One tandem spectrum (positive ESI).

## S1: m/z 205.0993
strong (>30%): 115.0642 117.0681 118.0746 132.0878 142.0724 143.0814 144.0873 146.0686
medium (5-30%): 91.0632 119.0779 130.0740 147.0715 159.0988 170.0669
Ion formula probably C11H13N2O2+. This scan alone may not settle the call. Retention 1.1 min.

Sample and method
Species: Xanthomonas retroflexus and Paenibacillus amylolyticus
Acquired on: microTOF LC
Study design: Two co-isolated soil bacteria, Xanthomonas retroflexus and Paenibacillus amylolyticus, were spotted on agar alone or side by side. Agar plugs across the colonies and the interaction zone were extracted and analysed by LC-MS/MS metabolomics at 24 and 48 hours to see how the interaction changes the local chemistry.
Run details: extract: pooled methanol, butanol and ethyl acetate; treatment: co-culture interaction zone; medium: 50% tryptic soy agar; time: 48 h
Dataset: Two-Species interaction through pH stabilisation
